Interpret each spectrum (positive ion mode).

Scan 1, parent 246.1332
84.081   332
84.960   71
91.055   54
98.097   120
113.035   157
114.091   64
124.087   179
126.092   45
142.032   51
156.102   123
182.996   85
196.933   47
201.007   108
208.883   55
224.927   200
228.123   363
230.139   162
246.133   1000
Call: Tentative composition C11H20NO5+. Another ion of the same compound would help confirm this. tR 375 s.

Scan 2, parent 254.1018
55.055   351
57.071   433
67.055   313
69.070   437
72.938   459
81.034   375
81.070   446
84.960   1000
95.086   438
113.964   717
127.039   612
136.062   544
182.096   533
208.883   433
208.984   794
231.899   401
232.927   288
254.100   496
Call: Fragments with one fitting formula: 95.086 C7H11+, 81.070 C6H9+, 81.034 C5H5O+, 69.070 C5H9+, 67.055 C5H7+, 57.071 C4H9+, 55.055 C4H7+. tR 374 s.

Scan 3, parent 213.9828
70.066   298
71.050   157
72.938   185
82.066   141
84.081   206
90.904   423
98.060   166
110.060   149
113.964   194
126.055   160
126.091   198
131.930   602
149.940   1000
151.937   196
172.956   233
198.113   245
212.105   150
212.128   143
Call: Likely inorganic or metal-containing ion. This scan alone may not settle the call. tR 375 s.

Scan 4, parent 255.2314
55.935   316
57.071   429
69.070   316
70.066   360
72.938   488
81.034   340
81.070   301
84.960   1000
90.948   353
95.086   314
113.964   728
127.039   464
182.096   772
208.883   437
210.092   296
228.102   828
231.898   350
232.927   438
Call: Fragments with one fitting formula: 95.086 C7H11+, 81.070 C6H9+, 69.070 C5H9+, 57.071 C4H9+. tR 374 s.

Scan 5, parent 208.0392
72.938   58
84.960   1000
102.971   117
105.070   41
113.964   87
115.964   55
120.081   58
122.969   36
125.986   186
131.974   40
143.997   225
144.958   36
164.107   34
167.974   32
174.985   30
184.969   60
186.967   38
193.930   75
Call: Likely inorganic or metal-containing ion. tR 375 s.

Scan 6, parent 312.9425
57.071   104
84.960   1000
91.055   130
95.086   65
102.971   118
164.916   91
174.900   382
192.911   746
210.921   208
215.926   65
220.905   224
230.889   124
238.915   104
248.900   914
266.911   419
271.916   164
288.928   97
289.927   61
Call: Likely inorganic or metal-containing ion. tR 374 s.

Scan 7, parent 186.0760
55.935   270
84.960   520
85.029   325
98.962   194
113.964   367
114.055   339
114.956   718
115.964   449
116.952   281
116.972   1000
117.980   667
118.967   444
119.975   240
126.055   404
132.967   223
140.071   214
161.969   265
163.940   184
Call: Tentative composition C8H12NO4+. Another ion of the same compound would help confirm this. Much of the strong signal is not assigned to this ion. tR 374 s.

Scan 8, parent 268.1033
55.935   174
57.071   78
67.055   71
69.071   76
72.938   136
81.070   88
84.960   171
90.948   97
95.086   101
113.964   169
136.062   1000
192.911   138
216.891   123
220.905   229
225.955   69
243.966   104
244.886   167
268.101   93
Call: Tentative composition C10H14N5O4+. This scan alone may not settle the call. Much of the strong signal is not assigned to this ion. tR 376 s.

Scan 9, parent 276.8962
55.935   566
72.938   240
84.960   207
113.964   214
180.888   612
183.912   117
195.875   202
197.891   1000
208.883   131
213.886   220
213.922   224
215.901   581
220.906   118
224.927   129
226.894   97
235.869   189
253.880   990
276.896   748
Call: Likely inorganic or metal-containing ion. tR 377 s.

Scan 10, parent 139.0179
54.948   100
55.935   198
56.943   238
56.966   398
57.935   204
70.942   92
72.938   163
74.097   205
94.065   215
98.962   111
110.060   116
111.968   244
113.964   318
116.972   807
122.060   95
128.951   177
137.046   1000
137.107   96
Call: Likely inorganic or metal-containing ion. This scan alone may not settle the call. tR 378 s.

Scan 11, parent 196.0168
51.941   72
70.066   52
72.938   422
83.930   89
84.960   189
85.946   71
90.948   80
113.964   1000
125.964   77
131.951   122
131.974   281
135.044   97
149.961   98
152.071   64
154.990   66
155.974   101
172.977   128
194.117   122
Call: Likely inorganic or metal-containing ion. tR 374 s.

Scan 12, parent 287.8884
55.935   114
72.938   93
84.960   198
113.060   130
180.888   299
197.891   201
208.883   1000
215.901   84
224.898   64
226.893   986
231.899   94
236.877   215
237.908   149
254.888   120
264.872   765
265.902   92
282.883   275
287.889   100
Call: Likely inorganic or metal-containing ion. tR 377 s.

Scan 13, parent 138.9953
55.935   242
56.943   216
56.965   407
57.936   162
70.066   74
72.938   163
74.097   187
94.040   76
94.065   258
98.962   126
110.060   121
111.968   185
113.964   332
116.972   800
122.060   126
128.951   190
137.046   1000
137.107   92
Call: Likely inorganic or metal-containing ion. This scan alone may not settle the call. tR 376 s.

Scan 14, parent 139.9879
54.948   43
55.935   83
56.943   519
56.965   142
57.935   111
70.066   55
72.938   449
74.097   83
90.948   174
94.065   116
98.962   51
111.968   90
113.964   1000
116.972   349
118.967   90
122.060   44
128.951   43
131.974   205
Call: Likely inorganic or metal-containing ion. tR 376 s.

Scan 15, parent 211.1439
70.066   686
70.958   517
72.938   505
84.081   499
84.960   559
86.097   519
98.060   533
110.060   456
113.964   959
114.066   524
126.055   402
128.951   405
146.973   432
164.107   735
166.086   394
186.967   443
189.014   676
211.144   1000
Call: Ion C11H19N2O2+, likely [M+NH4]+ of C11H15NO2; structure open. tR 373 s.
Peak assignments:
70.066 = C4H8N+
84.081 = C5H10N+
86.097 = C5H12N+
98.060 = C5H8NO+
110.060 = C6H8NO+
126.055 = C6H8NO2+ (C5H11N lost)
164.107 = C10H14NO+ (CH5NO lost)
166.086 = C9H12NO2+ (C2H7N lost)
211.144 = C11H19N2O2+ (precursor)

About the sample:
Organism or sample type: Mus musculus
Acquired on: Q Exactive Plus
Preparation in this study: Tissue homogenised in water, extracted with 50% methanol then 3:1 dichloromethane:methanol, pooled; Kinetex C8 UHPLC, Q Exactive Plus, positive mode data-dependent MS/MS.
Run details: method: C8 column, positive mode, Q Exactive Plus; material: liver; time: 17 days after infection; strain: C3H/HeJ; treatment: infected, vehicle (water); health: acute Chagas disease
Dataset: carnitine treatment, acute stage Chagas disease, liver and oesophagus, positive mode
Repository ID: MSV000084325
